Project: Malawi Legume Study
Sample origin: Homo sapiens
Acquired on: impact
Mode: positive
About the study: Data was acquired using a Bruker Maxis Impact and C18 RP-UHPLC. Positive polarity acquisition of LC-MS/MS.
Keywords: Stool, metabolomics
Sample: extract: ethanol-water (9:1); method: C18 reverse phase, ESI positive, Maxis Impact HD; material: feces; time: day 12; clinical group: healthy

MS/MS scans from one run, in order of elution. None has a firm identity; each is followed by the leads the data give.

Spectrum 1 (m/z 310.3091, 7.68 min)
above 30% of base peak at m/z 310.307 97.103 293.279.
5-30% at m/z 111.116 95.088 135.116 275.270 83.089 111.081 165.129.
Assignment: Small ions: 111.116 C8H15+, 111.081 C7H11O+.

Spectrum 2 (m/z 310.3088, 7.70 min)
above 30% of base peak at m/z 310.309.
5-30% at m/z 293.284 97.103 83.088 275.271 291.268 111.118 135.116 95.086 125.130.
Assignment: Probably FA 20:1 amide, C20H39NO, as [M+H]+.

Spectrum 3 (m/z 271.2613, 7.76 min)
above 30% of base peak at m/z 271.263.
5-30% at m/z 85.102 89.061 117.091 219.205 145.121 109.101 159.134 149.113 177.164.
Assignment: Likely formula C17H34O2 ([M+H]+, ion C17H35O2+).

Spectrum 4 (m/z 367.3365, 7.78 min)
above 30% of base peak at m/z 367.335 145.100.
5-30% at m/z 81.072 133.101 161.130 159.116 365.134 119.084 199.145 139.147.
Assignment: Composition C27H43+; not identified further. A better scan would help confirm this.

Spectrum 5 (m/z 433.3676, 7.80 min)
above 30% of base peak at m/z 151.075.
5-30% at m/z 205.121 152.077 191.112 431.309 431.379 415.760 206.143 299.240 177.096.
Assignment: Likely formula C28H48O3 ([M+H]+, ion C28H49O3+). A better scan would help confirm this. (p = 0.77).
Candidates for C28H48O3 [M+H]+, with the chance of each: 13'-Hydroxy-gamma-tocopherol, Cc1c(O)cc2c(c1C)OC(C)(CCCC(C)CCCC(C)CCCC(C)CO)CC2 0.16; other 0.84
Fragment ions: 151.075 C9H11O2+; 205.121 C13H17O2+

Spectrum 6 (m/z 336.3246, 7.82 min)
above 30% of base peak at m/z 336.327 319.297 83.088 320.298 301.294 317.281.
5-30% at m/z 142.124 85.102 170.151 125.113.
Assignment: Best ion formula, uncertain: C22H42NO+. Much of the strong signal is not assigned to this ion.

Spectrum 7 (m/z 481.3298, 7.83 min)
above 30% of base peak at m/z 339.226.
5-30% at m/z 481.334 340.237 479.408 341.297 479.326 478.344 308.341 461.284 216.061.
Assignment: No annotation.

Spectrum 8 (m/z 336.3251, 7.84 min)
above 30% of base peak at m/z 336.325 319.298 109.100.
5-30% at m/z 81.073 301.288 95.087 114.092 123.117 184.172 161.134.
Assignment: Tentatively the lipid FA 22:2 amide (C22H41NO, [M+H]+). (p = 0.74).
Fragment ions: 95.087 C7H11+; 109.100 C8H13+; 114.092 C6H12NO+; 123.117 C9H15+; 301.288 C22H37+ (H2O + NH3 lost); 319.298 C22H39O+ (NH3 lost); 336.325 C22H42NO+ (precursor)

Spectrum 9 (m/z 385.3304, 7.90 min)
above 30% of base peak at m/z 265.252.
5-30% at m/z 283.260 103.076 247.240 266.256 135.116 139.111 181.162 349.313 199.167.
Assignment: Best ion formula, uncertain: C23H45O4+. A better scan would help confirm this. (p = 0.78).
Candidates for C23H44O4 [M+H]+, with the chance of each: 12-(oxan-2-yloxy)octadecanoic acid, CCCCCCC(CCCCCCCCCCC(=O)O)OC1CCCCO1 0.10; 12-pentanoyloxyoctadecanoic acid, CCCCCCC(CCCCCCCCCCC(=O)O)OC(=O)CCCC 0.04; other 0.86
Fragment ions: 103.076 C5H11O2+; 135.116 C10H15+; 139.111 C9H15O+; 265.252 C18H33O+ (C5H12O3 lost)

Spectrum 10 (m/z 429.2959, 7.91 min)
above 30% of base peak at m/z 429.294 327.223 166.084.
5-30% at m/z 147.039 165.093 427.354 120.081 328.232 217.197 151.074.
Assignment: Small ions: 120.081 C8H10N+. Often a marker: 120.081 (phenylalanine immonium); isomers are possible.

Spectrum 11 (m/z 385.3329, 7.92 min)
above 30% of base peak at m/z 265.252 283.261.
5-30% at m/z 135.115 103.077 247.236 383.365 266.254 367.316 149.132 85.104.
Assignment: Best ion formula, uncertain: C23H45O4+. A better scan would help confirm this. (p = 0.77).
Candidates for C23H44O4 [M+H]+, with the chance of each: 12-(oxan-2-yloxy)octadecanoic acid, CCCCCCC(CCCCCCCCCCC(=O)O)OC1CCCCO1 0.10; 12-pentanoyloxyoctadecanoic acid, CCCCCCC(CCCCCCCCCCC(=O)O)OC(=O)CCCC 0.04; other 0.86
Fragment ions: 149.132 C11H17+; 265.252 C18H33O+ (C5H12O3 lost); 283.261 C18H35O2+ (C5H10O2 lost)

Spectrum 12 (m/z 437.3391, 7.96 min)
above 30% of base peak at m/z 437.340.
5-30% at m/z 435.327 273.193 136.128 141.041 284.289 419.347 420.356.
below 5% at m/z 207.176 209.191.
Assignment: Best ion formula, uncertain: C30H45O2+.

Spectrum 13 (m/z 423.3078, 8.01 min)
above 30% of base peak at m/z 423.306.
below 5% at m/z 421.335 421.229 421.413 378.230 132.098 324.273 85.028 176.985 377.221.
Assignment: Small ions: 85.028 C4H5O2+.

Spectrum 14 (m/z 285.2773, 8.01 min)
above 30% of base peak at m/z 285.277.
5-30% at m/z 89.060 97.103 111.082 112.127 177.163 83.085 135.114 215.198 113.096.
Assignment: Composition C18H37O2+; not identified further.

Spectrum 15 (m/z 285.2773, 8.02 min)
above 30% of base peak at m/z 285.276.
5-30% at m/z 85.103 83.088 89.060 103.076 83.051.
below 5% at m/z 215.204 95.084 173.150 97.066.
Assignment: Composition C18H37O2+; not identified further.

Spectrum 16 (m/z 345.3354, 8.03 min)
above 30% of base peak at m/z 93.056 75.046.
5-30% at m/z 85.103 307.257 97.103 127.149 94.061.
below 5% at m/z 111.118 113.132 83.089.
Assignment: Composition C21H45O3+; not identified further. A better scan would help confirm this. Much of the strong signal is not assigned to this ion.

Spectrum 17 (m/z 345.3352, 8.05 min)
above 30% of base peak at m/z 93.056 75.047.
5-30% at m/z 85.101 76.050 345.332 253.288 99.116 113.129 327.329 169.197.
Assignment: Composition C21H45O3+; not identified further. A better scan would help confirm this. Much of the strong signal is not assigned to this ion.

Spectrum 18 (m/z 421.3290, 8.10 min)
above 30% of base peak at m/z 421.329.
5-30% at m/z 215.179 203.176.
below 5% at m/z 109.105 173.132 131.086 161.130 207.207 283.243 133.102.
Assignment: Best ion formula, uncertain: C26H45O4+.

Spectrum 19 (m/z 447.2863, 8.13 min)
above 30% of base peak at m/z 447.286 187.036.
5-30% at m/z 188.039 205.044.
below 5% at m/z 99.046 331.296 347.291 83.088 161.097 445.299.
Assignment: Best ion formula, uncertain: C28H40NaO3+. This ion alone may not settle the call. (p = 0.73).
Fragment ions: 187.036 C9H8NaO3+; 447.286 C28H40NaO3+ (precursor)

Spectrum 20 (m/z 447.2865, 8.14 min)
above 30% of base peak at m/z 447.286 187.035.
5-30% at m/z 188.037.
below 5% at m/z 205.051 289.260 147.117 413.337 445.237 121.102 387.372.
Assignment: Likely formula C28H40O3 ([M+Na]+, ion C28H40NaO3+). A better scan would help confirm this. (p = 0.81).
Fragment ions: 121.102 C9H13+; 147.117 C11H15+; 187.035 C9H8NaO3+; 447.286 C28H40NaO3+ (precursor)

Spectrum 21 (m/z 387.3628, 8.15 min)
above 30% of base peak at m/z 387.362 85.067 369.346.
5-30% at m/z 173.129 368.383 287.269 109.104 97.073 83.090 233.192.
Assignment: Best ion formula, uncertain: C27H47O+. A better scan would help confirm this. Much of the strong signal is not assigned to this ion.

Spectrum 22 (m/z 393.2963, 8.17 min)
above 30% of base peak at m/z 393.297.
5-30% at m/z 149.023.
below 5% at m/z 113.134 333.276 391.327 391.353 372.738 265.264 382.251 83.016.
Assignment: Best ion formula, uncertain: C24H41O4+. A better scan would help confirm this.

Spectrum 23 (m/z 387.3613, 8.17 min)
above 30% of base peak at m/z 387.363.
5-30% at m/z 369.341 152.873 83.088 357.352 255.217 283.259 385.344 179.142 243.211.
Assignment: Best ion formula, uncertain: C27H47O+. A better scan would help confirm this.

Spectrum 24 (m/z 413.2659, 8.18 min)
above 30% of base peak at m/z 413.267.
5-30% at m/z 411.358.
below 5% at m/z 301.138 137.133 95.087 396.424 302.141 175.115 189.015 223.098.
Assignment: Best ion formula, uncertain: C24H38NaO4+. A better scan would help confirm this.

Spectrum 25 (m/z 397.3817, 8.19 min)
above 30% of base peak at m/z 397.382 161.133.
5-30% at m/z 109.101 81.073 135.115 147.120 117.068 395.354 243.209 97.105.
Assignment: Best ion formula, uncertain: C29H49+.

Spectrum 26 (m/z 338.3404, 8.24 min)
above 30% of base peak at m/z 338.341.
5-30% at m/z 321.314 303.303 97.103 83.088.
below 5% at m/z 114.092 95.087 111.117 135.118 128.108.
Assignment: Tentatively the lipid FA 22:1 amide (C22H43NO, [M+H]+). (p = 0.51).
Fragment ions: 111.117 C8H15+; 114.092 C6H12NO+; 128.108 C7H14NO+; 303.303 C22H39+ (H2O + NH3 lost); 321.314 C22H41O+ (NH3 lost); 338.341 C22H44NO+ (precursor)

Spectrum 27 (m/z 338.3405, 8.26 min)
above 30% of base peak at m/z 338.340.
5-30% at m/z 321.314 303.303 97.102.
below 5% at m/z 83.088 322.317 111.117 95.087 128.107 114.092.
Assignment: Tentatively the lipid FA 22:1 amide (C22H43NO, [M+H]+). (p = 0.51).
Fragment ions: 97.102 C7H13+; 111.117 C8H15+; 114.092 C6H12NO+; 128.107 C7H14NO+; 303.303 C22H39+ (H2O + NH3 lost); 321.314 C22H41O+ (NH3 lost); 338.340 C22H44NO+ (precursor)

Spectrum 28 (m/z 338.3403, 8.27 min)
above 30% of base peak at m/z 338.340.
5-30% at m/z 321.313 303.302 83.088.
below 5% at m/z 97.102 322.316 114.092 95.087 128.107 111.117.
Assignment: Tentatively the lipid FA 22:1 amide (C22H43NO, [M+H]+). (p = 0.51).
Fragment ions: 111.117 C8H15+; 114.092 C6H12NO+; 128.107 C7H14NO+; 303.302 C22H39+ (H2O + NH3 lost); 321.313 C22H41O+ (NH3 lost); 338.340 C22H44NO+ (precursor)

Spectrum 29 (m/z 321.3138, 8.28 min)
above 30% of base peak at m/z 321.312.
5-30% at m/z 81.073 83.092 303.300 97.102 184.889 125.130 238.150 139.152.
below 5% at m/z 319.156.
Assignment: Best ion formula, uncertain: C22H41O+. This ion alone may not settle the call.

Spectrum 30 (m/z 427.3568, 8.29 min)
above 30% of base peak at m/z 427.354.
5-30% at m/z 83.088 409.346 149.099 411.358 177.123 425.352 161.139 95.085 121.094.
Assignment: Best ion formula, uncertain: C29H47O2+. A better scan would help confirm this.

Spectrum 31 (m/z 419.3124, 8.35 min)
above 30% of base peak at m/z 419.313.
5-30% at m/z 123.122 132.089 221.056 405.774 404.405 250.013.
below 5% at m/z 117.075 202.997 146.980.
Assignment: Best ion formula, uncertain: C26H43O4+. A better scan would help confirm this.

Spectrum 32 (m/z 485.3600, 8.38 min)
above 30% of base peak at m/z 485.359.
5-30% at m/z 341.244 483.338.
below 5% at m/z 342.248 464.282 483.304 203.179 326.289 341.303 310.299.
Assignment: Not annotated.

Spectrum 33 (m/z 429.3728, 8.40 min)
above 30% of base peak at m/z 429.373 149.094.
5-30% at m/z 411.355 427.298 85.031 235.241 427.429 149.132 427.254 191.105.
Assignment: Best ion formula, uncertain: C29H49O2+. A better scan would help confirm this.

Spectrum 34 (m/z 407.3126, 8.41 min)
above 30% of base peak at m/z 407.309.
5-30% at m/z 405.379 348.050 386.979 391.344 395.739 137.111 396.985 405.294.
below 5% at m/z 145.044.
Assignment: Best ion formula, uncertain: C23H44NaO4+. This ion alone may not settle the call.
